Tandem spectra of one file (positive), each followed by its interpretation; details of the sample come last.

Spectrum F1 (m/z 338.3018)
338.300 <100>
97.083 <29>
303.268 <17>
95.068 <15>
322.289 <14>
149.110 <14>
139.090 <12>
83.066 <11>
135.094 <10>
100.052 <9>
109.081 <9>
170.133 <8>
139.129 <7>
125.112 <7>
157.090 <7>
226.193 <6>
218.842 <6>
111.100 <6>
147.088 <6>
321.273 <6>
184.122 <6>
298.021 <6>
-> Precursor loses NH3 to 321.273. tR 468 s.

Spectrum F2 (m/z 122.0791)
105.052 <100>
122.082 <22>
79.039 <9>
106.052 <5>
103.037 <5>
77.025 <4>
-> Precursor loses NH3 to 105.052. tR 501 s.

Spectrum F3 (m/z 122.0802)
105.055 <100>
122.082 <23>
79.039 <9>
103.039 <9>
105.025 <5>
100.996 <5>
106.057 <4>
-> Ion formula probably C4H12NO3+. (p = 0.89). tR 511 s.
Assigned peaks: m/z 79.039 C2H7O3+ (C2H5N lost); m/z 105.055 C4H9O3+ (NH3 lost); m/z 122.082 C4H12NO3+ (precursor)

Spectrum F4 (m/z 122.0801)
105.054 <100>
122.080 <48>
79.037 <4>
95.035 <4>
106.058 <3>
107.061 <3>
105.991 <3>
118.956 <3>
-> Tentative formulas, best first: C4H12NO3+, score 0.70. The first would be C4H11NO3 as [M+H]+. Precursor loses NH3 to 105.054. tR 509 s.

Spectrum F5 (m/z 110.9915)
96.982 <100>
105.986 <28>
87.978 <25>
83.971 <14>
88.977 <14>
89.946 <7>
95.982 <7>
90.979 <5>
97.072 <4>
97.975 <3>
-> Likely inorganic or metal-containing ion. (p = 0.80). tR 370 s.

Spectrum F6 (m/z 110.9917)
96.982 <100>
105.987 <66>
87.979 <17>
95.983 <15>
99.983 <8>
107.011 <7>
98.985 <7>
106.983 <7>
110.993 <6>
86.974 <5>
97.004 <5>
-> Likely inorganic or metal-containing ion. (p = 0.80). tR 377 s.

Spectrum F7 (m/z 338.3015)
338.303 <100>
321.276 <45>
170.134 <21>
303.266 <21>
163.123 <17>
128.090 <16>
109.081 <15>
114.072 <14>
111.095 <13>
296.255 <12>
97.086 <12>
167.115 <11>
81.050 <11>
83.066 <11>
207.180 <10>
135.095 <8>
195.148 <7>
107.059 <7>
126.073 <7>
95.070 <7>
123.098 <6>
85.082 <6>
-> Precursor loses NH3 to 321.276, C3H6 to 296.255. tR 467 s.

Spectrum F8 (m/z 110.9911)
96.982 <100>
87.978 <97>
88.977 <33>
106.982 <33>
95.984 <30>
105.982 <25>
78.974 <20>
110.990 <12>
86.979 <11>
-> Likely inorganic or metal-containing ion. (p = 0.80). tR 370 s.

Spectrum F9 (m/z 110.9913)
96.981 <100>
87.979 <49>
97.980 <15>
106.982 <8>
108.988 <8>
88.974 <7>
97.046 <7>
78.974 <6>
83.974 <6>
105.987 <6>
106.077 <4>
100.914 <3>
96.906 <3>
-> Likely inorganic or metal-containing ion. (p = 0.80). tR 374 s.

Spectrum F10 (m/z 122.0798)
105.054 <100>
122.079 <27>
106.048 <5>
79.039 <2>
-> Ion formula probably C4H12NO3+. (p = 0.89). tR 509 s.
Assigned peaks: m/z 105.054 C4H9O3+ (NH3 lost)

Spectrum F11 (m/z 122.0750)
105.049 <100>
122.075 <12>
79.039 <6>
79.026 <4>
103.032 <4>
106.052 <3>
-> Precursor loses NH3 to 105.049. tR 457 s.

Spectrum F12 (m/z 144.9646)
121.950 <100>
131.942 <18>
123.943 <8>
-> Likely inorganic or metal-containing ion. (p = 0.80). tR 506 s.

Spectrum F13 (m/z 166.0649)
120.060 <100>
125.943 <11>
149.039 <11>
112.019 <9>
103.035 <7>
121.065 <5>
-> Precursor loses NH3 to 149.039, CH2O2 to 120.060. tR 480 s.

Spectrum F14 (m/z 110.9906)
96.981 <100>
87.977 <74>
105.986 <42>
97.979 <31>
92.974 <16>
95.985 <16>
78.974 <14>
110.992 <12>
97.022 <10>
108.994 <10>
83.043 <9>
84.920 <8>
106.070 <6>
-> Likely inorganic or metal-containing ion. (p = 0.80). tR 369 s.

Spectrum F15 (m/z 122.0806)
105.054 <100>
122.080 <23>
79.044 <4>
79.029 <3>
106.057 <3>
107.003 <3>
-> Ion formula probably C4H12NO3+. (p = 0.89). tR 512 s.
Assigned peaks: m/z 105.054 C4H9O3+ (NH3 lost); m/z 122.080 C4H12NO3+ (precursor)

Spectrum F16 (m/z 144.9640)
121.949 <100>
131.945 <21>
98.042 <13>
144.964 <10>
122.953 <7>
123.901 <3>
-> Likely inorganic or metal-containing ion. A better scan would help confirm this. (p = 0.72). tR 500 s.

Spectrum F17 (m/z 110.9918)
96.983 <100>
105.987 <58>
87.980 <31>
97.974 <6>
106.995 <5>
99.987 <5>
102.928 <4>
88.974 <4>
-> Likely inorganic or metal-containing ion. (p = 0.80). tR 379 s.

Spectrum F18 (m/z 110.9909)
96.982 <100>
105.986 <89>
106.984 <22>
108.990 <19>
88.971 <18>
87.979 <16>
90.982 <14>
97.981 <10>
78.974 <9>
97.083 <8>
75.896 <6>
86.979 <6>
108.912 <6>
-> Likely inorganic or metal-containing ion. (p = 0.80). tR 373 s.

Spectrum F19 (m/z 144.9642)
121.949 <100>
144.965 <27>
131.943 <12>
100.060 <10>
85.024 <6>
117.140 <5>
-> Likely inorganic or metal-containing ion. A better scan would help confirm this. (p = 0.68). tR 508 s.

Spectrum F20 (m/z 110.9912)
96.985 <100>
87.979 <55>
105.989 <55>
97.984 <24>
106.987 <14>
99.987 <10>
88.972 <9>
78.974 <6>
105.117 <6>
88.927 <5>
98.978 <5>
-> Likely inorganic or metal-containing ion. (p = 0.80). tR 376 s.

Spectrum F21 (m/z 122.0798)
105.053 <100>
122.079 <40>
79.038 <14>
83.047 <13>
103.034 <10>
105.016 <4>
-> Precursor loses NH3 to 105.053. tR 508 s.

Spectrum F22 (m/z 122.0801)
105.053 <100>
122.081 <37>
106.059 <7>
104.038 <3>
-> Ion formula probably C4H12NO3+. A better scan would help confirm this. tR 507 s.

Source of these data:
Species named by the depositors: Homo sapiens
Mass spectrometer: maXis
Preparation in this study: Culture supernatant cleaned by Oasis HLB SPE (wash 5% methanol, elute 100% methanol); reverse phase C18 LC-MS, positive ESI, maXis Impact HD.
Extract: SPE, 100% methanol elution
Material: culture supernatant
Strain: Enterococcus faecalis R712
Setting: aerobic
Medium: tryptic soy broth
Method: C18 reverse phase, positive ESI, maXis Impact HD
Data set: HMP cultures full set
